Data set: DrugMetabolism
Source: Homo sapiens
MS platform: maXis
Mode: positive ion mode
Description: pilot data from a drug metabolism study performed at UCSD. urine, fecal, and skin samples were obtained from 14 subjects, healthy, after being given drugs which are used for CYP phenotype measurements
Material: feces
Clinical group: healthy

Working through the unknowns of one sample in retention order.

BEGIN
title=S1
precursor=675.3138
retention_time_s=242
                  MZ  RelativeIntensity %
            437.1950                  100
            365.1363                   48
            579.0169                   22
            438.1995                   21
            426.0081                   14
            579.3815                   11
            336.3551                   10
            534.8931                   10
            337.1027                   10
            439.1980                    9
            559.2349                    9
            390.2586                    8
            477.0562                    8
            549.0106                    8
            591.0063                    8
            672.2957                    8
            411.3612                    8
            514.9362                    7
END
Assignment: Ranked ion formulas (unconfirmed): C39H47O10+ (score 0.11, explains 49%).

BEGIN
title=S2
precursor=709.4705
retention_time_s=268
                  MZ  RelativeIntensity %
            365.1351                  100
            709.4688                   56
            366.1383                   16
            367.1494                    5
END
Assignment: Ranked ion formulas (unconfirmed): C43H65O8+ (score 0.09, explains 89%).

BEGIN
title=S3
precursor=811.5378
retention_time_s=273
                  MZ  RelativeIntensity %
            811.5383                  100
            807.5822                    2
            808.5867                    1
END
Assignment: Best ion formula, uncertain: C43H81NaO10P+. Another ion of the same compound would help confirm this.

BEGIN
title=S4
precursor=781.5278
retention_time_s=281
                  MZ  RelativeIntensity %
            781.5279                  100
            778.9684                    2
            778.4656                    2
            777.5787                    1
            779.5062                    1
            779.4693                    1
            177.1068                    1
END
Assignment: Best ion formula, uncertain: C38H78NaO14+. Another ion of the same compound would help confirm this.

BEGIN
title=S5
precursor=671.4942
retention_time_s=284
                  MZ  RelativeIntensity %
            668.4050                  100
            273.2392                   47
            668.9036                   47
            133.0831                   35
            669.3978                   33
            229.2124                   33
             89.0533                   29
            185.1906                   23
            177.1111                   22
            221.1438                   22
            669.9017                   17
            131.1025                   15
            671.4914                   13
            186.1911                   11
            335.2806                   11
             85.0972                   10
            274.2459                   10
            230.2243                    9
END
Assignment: Best ion formula, uncertain: C34H71O12+. This scan alone may not settle the call. Much of the strong signal is not assigned to this ion.

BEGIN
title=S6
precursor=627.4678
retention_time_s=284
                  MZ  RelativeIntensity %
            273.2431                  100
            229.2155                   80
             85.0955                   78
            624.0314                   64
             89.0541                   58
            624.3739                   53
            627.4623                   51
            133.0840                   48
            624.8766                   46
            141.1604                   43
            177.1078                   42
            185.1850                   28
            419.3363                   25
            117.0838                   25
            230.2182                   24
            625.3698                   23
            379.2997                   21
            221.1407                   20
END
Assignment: Likely formula C32H66O11 ([M+H]+, ion C32H67O11+). Much of the strong signal is not assigned to this ion.

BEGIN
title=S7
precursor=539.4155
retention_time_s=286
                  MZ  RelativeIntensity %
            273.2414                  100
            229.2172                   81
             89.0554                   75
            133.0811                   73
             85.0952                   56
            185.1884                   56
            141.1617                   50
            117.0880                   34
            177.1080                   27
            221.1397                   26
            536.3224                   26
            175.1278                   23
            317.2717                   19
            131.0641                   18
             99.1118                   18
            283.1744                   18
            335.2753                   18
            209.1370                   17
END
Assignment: Likely formula C28H58O9 ([M+H]+, ion C28H59O9+). Much of the strong signal is not assigned to this ion.

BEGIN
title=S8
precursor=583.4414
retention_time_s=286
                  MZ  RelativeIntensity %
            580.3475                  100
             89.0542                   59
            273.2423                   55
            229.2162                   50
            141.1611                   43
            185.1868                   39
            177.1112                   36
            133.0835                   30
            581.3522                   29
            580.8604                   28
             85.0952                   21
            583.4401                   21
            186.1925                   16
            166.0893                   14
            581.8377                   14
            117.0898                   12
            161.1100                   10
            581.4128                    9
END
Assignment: Assigned ions: 273.2423 C16H33O3+, 229.2162 C14H29O2+. Best ion formula, uncertain: C30H63O10+. Much of the strong signal is not assigned to this ion.

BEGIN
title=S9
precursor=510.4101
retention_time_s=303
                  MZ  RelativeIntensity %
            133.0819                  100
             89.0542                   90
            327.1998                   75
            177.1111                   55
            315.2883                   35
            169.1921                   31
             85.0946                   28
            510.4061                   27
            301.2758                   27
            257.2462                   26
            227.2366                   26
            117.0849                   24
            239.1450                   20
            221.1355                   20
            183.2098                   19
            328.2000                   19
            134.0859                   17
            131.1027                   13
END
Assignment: No annotation.

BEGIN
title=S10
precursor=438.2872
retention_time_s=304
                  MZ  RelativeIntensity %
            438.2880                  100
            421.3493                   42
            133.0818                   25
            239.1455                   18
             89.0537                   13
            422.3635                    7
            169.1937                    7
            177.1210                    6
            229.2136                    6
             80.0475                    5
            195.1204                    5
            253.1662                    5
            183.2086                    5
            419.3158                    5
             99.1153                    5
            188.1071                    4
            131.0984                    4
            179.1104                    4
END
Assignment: Fragments with one fitting formula: 169.1937 C12H25+, 99.1153 C7H15+.

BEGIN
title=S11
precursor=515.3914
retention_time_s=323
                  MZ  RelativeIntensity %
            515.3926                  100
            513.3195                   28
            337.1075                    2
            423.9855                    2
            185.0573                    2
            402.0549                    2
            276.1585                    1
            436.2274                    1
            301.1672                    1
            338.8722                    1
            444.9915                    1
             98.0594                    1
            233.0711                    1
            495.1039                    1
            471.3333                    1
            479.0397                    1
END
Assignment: Ion formula C27H56NaO7+; adduct and structure open. Another ion of the same compound would help confirm this.

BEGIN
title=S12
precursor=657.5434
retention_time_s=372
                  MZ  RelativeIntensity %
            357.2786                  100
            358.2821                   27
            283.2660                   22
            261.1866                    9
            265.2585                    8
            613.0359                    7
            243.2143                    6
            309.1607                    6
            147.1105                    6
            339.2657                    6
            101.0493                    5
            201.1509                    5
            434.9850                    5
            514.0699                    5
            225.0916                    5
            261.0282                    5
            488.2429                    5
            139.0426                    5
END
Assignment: [M+H]+ of C42H72O5; probably CCCCCCCCC=CCCCCCCCC(=O)OC1CCC2(C)C(CCC3C2CC(O)C2(C)C(C(C)CCC(=O)O)CCC32)C1 or a near isomer. Confidence 0.74.
Candidates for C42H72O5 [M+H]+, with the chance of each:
- 0.45 CCCCCCCCC=CCCCCCCCC(=O)OC1CCC2(C)C(CCC3C2CC(O)C2(C)C(C(C)CCC(=O)O)CCC32)C1
- 0.06 CCCCCCCCC=CCCCCCCCC(=O)OC1CCC2(C)C(C1)CC(O)C1C2CCC2(C)C(C(C)CCC(=O)O)CCC12 (in silico)
- 0.49 something else

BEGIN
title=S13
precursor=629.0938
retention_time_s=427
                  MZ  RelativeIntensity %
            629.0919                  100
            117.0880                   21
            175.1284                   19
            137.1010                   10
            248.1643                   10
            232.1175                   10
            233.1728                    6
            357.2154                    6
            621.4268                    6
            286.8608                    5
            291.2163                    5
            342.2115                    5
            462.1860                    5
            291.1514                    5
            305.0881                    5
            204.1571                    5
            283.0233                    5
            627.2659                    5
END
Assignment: Not annotated.

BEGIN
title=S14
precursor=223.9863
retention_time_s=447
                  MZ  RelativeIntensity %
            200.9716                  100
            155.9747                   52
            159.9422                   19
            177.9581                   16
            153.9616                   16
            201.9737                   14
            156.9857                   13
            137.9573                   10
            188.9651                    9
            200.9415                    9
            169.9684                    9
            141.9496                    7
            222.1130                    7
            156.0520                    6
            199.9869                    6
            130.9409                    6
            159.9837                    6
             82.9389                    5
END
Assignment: Reads as inorganic or metal-containing ion. Confidence 0.80.
